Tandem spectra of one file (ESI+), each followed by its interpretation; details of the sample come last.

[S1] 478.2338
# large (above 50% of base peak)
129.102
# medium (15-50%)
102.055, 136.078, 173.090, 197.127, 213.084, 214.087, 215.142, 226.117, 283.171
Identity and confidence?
Fragments with one fitting formula: 102.055 C4H8NO2+. No confident formula. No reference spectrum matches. Eluted at 3.4 min.

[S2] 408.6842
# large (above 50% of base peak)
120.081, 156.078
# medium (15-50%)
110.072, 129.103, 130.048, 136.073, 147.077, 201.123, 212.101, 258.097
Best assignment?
Fragments with one fitting formula: 147.077 C5H11N2O3+, 129.103 C6H13N2O+, 120.081 C8H10N+. No confident formula. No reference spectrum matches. Eluted at 2.9 min.

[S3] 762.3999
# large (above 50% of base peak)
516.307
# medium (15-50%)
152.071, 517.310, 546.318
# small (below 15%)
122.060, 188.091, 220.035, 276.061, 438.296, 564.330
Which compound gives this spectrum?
Fragments with one fitting formula: 152.071 C8H10NO2+, 122.060 C7H8NO+. No confident formula. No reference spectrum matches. Eluted at 6.3 min.

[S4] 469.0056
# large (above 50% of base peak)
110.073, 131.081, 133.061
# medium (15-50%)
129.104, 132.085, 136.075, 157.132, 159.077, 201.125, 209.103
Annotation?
Fragments with one fitting formula: 159.077 C6H11N2O3+. No confident formula. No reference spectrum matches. Eluted at 3.3 min.

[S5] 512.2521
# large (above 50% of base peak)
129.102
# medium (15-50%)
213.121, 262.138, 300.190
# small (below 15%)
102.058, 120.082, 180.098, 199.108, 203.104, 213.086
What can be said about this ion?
No confident formula. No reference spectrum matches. Eluted at 3.1 min.

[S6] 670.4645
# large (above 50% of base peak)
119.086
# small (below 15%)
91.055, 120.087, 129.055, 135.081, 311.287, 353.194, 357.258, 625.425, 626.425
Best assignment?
Fragments with one fitting formula: 135.081 C9H11O+, 129.055 C6H9O3+, 119.086 C9H11+, 91.055 C7H7+. No confident formula. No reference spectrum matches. Eluted at 9.8 min.

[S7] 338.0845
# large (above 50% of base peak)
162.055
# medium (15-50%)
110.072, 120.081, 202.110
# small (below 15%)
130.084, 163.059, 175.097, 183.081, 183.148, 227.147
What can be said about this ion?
Ion formula probably C15H16NO8+. Eluted at 3.0 min.
Fragment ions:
m/z 120.081 C8H10N+
m/z 162.055 C9H8NO2+ (C6H8O6 lost)
m/z 183.081 C13H11O+ (C2H5NO7 lost)

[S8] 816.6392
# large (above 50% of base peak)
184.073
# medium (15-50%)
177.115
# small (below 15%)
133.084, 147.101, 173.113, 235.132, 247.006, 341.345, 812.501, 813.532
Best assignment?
Probably PC 38:1, C46H90NO8P, as [M+H]+. Eluted at 9.7 min.
Fragment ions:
m/z 147.101 C7H15O3+
m/z 184.073 C5H15NO4P+

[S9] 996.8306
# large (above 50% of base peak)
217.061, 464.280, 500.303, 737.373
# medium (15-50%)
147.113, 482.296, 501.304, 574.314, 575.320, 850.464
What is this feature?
Fragments with one fitting formula: 147.113 C6H15N2O2+. No confident formula. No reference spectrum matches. Eluted at 5.4 min.

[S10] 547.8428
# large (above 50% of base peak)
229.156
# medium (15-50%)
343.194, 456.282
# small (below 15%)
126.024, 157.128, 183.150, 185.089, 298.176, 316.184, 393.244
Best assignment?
No confident formula. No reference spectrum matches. Eluted at 4.5 min.

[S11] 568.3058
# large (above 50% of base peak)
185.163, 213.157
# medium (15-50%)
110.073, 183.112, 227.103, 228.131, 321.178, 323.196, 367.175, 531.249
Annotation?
No confident formula. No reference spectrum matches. Eluted at 3.1 min.

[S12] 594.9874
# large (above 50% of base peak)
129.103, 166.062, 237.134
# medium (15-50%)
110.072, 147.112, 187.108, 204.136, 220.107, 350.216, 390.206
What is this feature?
Fragments with one fitting formula: 129.103 C6H13N2O+. No confident formula. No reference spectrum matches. Eluted at 3.7 min.

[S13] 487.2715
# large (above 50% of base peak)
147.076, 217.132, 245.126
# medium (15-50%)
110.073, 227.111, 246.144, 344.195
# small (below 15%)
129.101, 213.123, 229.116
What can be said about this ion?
Fragments with one fitting formula: 147.076 C5H11N2O3+. No confident formula. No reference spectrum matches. Eluted at 3.0 min.

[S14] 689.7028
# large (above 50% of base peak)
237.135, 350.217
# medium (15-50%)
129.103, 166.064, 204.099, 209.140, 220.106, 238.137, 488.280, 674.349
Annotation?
Fragments with one fitting formula: 129.103 C6H13N2O+. No confident formula. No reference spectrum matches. Eluted at 3.9 min.

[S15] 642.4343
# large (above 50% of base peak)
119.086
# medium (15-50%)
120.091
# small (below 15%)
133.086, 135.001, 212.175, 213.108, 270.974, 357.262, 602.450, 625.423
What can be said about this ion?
Fragments with one fitting formula: 133.086 C6H13O3+, 119.086 C9H11+. No confident formula. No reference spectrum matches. Eluted at 9.8 min.

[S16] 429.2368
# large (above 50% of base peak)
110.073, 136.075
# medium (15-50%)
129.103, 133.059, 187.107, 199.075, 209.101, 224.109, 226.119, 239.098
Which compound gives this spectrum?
Fragments with one fitting formula: 129.103 C6H13N2O+. No confident formula. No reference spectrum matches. Eluted at 2.7 min.

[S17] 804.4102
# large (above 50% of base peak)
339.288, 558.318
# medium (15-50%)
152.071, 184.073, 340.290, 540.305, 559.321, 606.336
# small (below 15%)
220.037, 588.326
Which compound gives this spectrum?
Fragments with one fitting formula: 152.071 C8H10NO2+. No confident formula. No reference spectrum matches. Eluted at 6.3 min.

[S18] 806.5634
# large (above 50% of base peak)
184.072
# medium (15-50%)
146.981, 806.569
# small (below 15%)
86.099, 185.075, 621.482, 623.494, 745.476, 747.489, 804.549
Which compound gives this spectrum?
Composition C46H81NO8P+; not identified further. This scan alone may not settle the call. Eluted at 13.1 min.

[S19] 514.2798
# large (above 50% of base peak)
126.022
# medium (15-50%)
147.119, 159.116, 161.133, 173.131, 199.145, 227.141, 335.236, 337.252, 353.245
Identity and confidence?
Composition C26H44NO7S+; not identified further. Eluted at 4.6 min.

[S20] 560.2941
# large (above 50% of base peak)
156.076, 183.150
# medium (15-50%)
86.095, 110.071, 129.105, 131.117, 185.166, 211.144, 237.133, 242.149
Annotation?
Fragments with one fitting formula: 156.076 C6H10N3O2+, 110.071 C5H8N3+. No confident formula. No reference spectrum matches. Eluted at 3.8 min.

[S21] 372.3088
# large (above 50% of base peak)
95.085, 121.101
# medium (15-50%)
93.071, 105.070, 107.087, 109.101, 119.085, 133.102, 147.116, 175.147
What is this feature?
Probably MG 18:2, C21H38O4, as [M+NH4]+. Eluted at 7.8 min.
Fragment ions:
m/z 95.085 C7H11+
m/z 105.070 C8H9+
m/z 107.087 C8H11+
m/z 109.101 C8H13+
m/z 119.085 C9H11+
m/z 121.101 C9H13+
m/z 133.102 C10H13+
m/z 147.116 C11H15+

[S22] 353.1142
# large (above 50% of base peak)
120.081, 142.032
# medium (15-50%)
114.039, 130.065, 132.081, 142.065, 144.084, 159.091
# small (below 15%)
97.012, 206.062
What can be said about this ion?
C16H21N2O5S+; most likely C16H20N2O5S as [M+H]+. No structure assigned. Class: Carboxylic acids and derivatives. This scan alone may not settle the call. Eluted at 3.8 min.
Fragment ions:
m/z 120.081 C8H10N+
m/z 130.065 C9H8N+
m/z 132.081 C9H10N+
m/z 142.032 C6H8NOS+
m/z 142.065 C10H8N+
m/z 144.084 C7H14NS+
m/z 159.091 C10H11N2+ (C6H10O5S lost)

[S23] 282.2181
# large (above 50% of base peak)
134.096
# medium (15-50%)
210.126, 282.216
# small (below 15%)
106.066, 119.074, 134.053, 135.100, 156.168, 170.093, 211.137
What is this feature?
Fragments with one fitting formula: 134.096 C9H12N+. Ranked ion formulas (unconfirmed): C13H33NO3P+ (47% of fragment height). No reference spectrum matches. Eluted at 8.6 min.

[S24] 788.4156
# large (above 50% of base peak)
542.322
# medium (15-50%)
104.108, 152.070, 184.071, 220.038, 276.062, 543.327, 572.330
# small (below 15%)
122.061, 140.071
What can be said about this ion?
Fragments with one fitting formula: 140.071 C7H10NO2+, 122.061 C7H8NO+. No confident formula. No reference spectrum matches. Eluted at 6.5 min.

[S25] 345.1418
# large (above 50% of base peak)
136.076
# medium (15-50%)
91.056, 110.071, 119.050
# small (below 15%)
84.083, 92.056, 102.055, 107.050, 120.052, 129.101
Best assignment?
C18H21N2O5+; most likely C18H20N2O5 as [M+H]+. No structure assigned. Eluted at 2.6 min.

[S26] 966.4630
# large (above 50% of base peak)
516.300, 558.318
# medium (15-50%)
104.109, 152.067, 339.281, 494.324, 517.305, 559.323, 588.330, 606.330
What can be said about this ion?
No confident formula. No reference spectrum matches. Eluted at 6.2 min.

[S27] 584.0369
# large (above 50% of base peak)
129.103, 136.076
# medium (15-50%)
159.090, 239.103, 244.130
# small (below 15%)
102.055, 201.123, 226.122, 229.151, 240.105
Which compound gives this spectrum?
Fragments with one fitting formula: 136.076 C8H10NO+, 102.055 C4H8NO2+. No confident formula. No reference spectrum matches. Eluted at 3.3 min.

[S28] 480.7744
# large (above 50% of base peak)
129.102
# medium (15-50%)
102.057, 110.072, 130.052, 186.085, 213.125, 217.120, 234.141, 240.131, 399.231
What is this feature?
Fragments with one fitting formula: 129.102 C6H13N2O+. No confident formula. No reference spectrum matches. Eluted at 2.8 min.

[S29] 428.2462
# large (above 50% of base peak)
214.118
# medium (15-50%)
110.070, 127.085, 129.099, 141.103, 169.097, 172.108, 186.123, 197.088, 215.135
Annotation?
Ion formula probably C19H34N5O6+. Eluted at 3.0 min.
Fragment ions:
m/z 141.103 C7H13N2O+
m/z 169.097 C8H13N2O2+
m/z 172.108 C7H14N3O2+
m/z 186.123 C8H16N3O2+
m/z 197.088 C4H13N4O5+
m/z 214.118 C9H16N3O3+

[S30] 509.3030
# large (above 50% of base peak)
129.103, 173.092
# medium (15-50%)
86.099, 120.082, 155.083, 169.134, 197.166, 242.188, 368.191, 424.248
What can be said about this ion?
Fragments with one fitting formula: 173.092 C7H13N2O3+, 129.103 C6H13N2O+. No confident formula. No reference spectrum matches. Eluted at 3.5 min.

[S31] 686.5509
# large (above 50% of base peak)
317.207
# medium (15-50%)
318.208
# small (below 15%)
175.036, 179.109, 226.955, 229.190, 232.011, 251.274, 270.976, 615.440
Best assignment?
Ion formula probably C45H74NaO3+. What was isolated is the M+1 isotope of that ion. Eluted at 10.6 min.

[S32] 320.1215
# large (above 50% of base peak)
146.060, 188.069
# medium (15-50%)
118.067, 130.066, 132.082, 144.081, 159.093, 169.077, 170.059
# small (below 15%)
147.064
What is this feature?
Tentatively aspartyltryptophan, NC(CC(=O)O)C(=O)NC(Cc1c[nH]c2ccccc12)C(=O)O or a related isomer (C15H17N3O5, [M+H]+). Class: Carboxylic acids and derivatives. Eluted at 2.9 min.
Fragment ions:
m/z 130.066 C9H8N+ (C6H10N2O5 lost)
m/z 132.082 C9H10N+ (C6H8N2O5 lost)
m/z 144.081 C10H10N+ (C5H8N2O5 lost)
m/z 146.060 C9H8NO+ (C6H10N2O4 lost)
m/z 169.077 C11H9N2+ (C4H9NO5 lost)
m/z 170.059 C11H8NO+ (C4H10N2O4 lost)
Possible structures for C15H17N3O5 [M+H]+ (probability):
aspartyltryptophan, NC(CC(=O)O)C(=O)NC(Cc1c[nH]c2ccccc12)C(=O)O, p=57%
NC(CC(=O)NC(Cc1c[nH]c2ccccc12)C(=O)O)C(=O)O, p=4%
not listed, p=39%

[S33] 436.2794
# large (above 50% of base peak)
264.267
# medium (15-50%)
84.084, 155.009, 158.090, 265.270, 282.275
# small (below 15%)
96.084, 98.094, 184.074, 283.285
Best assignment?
Ion formula probably C21H43NO6P+. This scan alone may not settle the call. Eluted at 6.3 min.

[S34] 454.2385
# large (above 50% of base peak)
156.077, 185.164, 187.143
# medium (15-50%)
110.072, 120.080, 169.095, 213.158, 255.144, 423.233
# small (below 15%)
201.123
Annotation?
Fragments with one fitting formula: 156.077 C6H10N3O2+, 120.080 C8H10N+. No confident formula. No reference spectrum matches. Eluted at 3.4 min.

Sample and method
Source: Mus musculus
Acquired on: maXis 4G
Study design: Mice were gavaged with vehicle or bile acids (glycocholic, taurocholic, a mix of novel phenylalanocholic, leucocholic and tyrosocholic acids, and PLT). Feces, blood and gut and liver tissues were sampled to follow bile acid metabolism and distribution.
Sample metadata: extract: methanol-water (7:3); material: stomach; treatment: vehicle
Data set: Bile acids gavage experiment
Tags: bile acids, mice
